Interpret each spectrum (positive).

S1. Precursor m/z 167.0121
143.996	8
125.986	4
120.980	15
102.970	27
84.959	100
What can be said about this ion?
Reads as inorganic or metal-containing ion. Estimated probability 0.80. Observed at 382 s.

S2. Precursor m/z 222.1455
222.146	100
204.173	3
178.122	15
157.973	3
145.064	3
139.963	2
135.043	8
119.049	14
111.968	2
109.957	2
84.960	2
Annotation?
Composition C11H21NNaO2+; not identified further. This ion alone may not settle the call. Observed at 383 s.

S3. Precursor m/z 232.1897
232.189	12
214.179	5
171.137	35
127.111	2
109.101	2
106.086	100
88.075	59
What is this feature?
[M+H]+ of C12H25NO3, probably N,N-bis(2-hydroxyethyl)octanamide, CCCCCCCC(=O)N(CCO)CCO. Likely class: Fatty Acyls. Estimated probability 0.78. Observed at 384 s.
Possible structures for C12H25NO3 [M+H]+ (probability): 0.78 N,N-bis(2-hydroxyethyl)octanamide, CCCCCCCC(=O)N(CCO)CCO; 0.22 not listed

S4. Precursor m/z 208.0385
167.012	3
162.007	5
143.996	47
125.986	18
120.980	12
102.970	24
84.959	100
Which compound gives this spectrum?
Probably not a sample metabolite as such: calcium adduct ion, CaC7H10N3O2+. Estimated probability 0.80. Observed at 386 s.

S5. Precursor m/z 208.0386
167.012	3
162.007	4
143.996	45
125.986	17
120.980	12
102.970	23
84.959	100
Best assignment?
Probably not a sample metabolite as such: calcium adduct ion, CaC7H10N3O2+. Estimated probability 0.80. Observed at 392 s.

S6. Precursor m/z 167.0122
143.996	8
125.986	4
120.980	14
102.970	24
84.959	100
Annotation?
Reads as inorganic or metal-containing ion. Estimated probability 0.80. Observed at 392 s.

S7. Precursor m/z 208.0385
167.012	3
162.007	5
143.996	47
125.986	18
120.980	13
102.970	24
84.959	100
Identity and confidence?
Probably not a sample metabolite as such: calcium adduct ion, CaC7H10N3O2+. Estimated probability 0.80. Observed at 397 s.

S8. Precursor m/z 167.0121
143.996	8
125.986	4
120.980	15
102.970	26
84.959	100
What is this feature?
Reads as inorganic or metal-containing ion. Estimated probability 0.80. Observed at 398 s.

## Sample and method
Instrument: Q Exactive
Study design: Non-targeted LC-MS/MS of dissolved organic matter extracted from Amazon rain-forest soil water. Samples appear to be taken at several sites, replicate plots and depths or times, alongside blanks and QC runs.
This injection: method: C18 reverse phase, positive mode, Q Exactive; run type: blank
Title: Soil DOM
MassIVE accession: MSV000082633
